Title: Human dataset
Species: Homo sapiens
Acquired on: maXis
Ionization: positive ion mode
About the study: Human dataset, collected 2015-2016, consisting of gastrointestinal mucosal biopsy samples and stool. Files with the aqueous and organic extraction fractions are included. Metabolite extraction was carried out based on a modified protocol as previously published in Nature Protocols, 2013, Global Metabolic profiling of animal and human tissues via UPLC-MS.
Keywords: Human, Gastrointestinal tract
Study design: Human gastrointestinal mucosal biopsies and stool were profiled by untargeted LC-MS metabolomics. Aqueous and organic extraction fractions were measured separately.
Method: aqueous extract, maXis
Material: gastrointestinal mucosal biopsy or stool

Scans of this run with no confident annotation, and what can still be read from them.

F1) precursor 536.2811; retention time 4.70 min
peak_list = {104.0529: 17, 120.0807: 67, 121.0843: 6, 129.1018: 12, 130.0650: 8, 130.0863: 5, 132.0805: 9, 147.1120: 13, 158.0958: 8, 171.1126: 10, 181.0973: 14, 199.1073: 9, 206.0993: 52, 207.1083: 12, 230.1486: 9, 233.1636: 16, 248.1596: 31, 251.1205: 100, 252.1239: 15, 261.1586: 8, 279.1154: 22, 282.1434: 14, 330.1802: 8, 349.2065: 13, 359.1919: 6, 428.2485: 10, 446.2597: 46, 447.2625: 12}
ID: Fragments with one fitting formula: 158.0958 C11H12N+, 132.0805 C9H10N+, 130.0650 C9H8N+, 120.0807 C8H10N+. Commonly read as 120.0807 (phenylalanine immonium), though other structures fit. Formula: undetermined. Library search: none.

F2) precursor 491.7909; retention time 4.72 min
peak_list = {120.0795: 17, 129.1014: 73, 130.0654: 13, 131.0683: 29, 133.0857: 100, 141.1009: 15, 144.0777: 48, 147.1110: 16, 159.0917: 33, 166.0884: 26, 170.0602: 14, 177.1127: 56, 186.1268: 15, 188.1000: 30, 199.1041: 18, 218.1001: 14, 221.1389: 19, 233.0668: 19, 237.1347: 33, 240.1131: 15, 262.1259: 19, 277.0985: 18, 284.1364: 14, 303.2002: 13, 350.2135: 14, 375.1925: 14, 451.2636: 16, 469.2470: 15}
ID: Fragments with one fitting formula: 147.1110 C6H15N2O2+, 130.0654 C9H8N+. Formula: undetermined. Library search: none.

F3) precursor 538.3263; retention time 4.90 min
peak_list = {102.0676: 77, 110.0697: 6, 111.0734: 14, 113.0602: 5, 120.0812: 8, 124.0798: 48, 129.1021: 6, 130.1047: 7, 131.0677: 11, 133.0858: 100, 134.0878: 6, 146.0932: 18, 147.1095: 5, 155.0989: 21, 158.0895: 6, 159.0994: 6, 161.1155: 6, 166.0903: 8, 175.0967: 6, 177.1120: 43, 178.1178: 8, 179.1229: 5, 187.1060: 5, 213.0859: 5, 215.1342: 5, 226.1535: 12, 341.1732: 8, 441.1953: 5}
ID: Fragments with one fitting formula: 120.0812 C8H10N+, 113.0602 C6H9O2+. Formula: undetermined. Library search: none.

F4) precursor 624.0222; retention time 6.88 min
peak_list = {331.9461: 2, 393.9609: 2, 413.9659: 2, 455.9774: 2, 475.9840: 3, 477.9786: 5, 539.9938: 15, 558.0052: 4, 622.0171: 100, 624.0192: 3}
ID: Reads as inorganic or metal-containing ion. This scan alone may not settle the call.

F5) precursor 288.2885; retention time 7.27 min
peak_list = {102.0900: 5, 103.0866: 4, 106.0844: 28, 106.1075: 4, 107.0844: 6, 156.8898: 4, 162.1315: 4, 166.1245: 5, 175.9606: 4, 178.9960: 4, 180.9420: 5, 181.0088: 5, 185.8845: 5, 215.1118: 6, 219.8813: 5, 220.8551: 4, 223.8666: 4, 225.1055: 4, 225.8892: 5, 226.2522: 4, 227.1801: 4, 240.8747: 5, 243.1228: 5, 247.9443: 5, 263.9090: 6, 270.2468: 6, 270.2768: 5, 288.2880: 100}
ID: Tentative composition C17H38NO2+.

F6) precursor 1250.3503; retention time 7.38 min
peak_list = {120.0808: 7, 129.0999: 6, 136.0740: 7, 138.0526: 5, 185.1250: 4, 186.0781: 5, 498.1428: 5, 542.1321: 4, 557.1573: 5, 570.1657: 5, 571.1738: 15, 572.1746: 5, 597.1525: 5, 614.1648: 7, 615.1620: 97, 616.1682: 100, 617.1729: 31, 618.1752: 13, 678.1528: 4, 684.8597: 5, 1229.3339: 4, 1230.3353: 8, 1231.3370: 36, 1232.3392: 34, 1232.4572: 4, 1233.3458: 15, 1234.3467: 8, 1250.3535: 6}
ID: Mass differences fit H2O to 1232.3392. Fragments with one fitting formula: 120.0808 C8H10N+. Formula: undetermined. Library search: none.

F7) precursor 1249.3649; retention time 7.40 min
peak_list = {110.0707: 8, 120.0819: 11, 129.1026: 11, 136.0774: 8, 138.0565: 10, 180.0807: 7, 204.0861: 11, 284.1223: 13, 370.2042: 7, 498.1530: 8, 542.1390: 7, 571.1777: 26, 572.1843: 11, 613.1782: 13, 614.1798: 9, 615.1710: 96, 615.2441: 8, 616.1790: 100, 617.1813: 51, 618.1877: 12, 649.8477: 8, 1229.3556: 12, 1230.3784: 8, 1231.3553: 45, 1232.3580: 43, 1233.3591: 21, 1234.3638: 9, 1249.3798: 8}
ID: Mass differences fit H2O to 1231.3553, HF to 1229.3556. Fragments with one fitting formula: 129.1026 C6H13N2O+. Formula: undetermined. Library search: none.

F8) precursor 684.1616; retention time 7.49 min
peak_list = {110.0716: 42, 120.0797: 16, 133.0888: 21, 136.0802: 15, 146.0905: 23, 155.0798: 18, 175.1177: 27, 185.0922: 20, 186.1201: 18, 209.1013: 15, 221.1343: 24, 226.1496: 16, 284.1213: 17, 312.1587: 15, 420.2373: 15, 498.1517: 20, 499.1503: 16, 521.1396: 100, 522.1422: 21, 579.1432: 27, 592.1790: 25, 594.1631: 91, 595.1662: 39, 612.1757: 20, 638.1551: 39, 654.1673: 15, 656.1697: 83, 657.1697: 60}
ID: Mass differences fit CO to 656.1697, CH2O2 to 638.1551. Formula: undetermined. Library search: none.

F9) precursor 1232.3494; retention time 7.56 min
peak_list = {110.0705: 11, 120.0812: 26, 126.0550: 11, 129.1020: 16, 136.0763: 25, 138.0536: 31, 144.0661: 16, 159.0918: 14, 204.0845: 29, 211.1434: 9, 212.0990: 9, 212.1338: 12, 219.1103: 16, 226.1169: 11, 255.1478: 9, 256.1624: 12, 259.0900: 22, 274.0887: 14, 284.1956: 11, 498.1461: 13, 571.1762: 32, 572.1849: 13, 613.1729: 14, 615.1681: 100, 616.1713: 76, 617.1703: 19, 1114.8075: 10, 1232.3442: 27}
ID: Fragments with one fitting formula: 136.0763 C8H10NO+, 120.0812 C8H10N+. Commonly read as 136.0763 (tyrosine immonium), 120.0812 (phenylalanine immonium), though other structures fit. Formula: undetermined. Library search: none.

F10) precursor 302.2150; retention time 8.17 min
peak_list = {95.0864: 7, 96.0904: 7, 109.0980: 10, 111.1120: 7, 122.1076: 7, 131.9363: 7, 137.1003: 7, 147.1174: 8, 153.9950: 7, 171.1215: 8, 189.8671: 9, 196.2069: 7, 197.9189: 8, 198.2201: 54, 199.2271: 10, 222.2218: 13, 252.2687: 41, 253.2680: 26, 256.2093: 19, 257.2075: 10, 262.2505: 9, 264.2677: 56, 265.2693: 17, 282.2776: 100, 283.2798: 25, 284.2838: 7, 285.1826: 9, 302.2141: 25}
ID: Mass differences fit CH2O2 to 256.2093. Fragments with one fitting formula: 95.0864 C7H11+. Formula: undetermined. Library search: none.

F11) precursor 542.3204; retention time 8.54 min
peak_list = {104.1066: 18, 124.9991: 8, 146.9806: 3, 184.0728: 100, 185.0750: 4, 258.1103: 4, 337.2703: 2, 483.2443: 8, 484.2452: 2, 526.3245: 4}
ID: Tentative composition C26H50NNaO7P+. Likely class: Glycerophospholipids.
Peaks: 104.1066 C5H14NO+; 483.2443 C23H41NaO7P+ (C3H9N lost)

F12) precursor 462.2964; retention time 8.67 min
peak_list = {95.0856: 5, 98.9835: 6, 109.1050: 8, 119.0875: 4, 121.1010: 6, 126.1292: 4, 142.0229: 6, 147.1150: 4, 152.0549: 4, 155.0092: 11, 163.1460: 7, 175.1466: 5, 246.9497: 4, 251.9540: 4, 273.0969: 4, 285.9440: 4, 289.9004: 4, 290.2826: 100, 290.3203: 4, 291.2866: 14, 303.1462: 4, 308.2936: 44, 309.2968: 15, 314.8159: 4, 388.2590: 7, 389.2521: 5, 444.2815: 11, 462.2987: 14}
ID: Likely the lipid LPE O-18:3 (C23H44NO6P, [M+H]+).
Peaks: 95.0856 C7H11+; 98.9835 H4O4P+; 121.1010 C9H13+; 147.1150 C11H15+; 155.0092 C3H8O5P+; 175.1466 C13H19+; 290.2826 C20H36N+; 308.2936 C20H38NO+; 388.2590 C20H39NO4P+ (C3H6O2 lost); 462.2987 C23H45NO6P+ (precursor)

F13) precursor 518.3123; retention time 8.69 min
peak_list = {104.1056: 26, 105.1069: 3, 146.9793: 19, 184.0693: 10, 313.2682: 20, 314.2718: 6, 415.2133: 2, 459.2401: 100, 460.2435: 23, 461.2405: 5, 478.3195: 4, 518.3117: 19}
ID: Mass differences fit C3H9N to 459.2401. Fragments with one fitting formula: 104.1056 C5H14NO+. Commonly read as 104.1056 (choline), though other structures fit. Formula: undetermined. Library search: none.

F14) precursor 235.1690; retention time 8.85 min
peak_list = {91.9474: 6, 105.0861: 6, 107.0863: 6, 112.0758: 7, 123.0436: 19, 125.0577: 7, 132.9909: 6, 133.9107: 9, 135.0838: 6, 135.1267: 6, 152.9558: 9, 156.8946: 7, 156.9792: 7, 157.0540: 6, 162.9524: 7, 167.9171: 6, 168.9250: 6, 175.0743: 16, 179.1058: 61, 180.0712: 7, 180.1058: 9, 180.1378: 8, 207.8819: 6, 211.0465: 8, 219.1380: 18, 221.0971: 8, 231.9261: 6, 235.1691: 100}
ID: Ion C15H23O2+, likely [M+H]+ of C15H22O2; structure open.

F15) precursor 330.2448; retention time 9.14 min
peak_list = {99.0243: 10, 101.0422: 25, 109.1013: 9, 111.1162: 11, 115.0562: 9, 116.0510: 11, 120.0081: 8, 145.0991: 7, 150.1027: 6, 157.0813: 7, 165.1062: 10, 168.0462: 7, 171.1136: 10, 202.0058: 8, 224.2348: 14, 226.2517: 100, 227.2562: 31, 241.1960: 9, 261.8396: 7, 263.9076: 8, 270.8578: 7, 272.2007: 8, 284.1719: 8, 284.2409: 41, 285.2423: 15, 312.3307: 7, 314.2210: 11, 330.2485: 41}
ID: Tentative composition C18H36NO2S+.
Peaks: 101.0422 C5H9S+; 109.1013 C8H13+; 111.1162 C8H15+; 115.0562 C6H11S+; 224.2348 C15H30N+; 226.2517 C15H32N+; 241.1960 C15H29S+ (C3H7NO2 lost); 284.2409 C17H34NS+ (CH2O2 lost); 330.2485 C18H36NO2S+ (precursor)

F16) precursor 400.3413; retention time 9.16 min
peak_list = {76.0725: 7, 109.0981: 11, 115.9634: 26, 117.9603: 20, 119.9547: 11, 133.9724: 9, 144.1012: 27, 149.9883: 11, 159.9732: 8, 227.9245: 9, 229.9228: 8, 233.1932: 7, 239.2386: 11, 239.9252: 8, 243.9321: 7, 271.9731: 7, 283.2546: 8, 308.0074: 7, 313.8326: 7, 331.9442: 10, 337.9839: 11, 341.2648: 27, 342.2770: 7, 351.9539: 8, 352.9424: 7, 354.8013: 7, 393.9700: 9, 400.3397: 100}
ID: The ion is C23H46NO4+.

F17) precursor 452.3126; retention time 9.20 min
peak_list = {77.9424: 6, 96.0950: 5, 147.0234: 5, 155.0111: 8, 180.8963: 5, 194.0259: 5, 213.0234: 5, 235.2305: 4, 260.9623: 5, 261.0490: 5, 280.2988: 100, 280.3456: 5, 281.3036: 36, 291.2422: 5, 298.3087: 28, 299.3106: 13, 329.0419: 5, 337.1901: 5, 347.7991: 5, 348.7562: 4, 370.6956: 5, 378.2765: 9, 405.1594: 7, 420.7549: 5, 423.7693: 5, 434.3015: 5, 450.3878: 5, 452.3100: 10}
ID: Tentative composition C22H47NO6P+.
Peaks: 280.2988 C19H38N+; 298.3087 C19H40NO+; 378.2765 C19H41NO4P+ (C3H6O2 lost); 434.3015 C22H45NO5P+ (H2O lost); 452.3100 C22H47NO6P+ (precursor)

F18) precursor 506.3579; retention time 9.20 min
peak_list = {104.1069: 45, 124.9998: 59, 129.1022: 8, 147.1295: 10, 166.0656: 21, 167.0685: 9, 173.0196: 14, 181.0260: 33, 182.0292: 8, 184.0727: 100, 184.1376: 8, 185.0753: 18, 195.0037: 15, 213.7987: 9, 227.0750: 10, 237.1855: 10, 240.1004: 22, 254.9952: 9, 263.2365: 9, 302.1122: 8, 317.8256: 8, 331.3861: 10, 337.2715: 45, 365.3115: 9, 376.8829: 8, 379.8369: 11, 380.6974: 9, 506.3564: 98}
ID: Ion C26H53NO6P+, likely [M+H]+ of C26H52NO6P; structure open. Likely class: Glycerophospholipids.
Peaks: 104.1069 C5H14NO+; 124.9998 C2H6O4P+; 166.0656 C12H8N+; 173.0196 C3H10O6P+; 181.0260 C5H10O5P+; 184.0727 C5H15NO4P+; 195.0037 C5H8O6P+; 237.1855 C15H25O2+; 263.2365 C18H31O+; 337.2715 C21H37O3+; 506.3564 C26H53NO6P+ (precursor)

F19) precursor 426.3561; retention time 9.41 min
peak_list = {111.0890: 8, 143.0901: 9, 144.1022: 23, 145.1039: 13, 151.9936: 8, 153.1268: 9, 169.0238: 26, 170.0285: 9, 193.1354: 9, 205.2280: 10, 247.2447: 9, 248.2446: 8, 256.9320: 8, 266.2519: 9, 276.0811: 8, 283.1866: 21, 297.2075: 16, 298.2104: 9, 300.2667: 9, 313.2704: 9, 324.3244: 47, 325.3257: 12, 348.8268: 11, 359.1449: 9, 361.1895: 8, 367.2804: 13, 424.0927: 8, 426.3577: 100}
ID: Tentative composition C25H48NO4+.
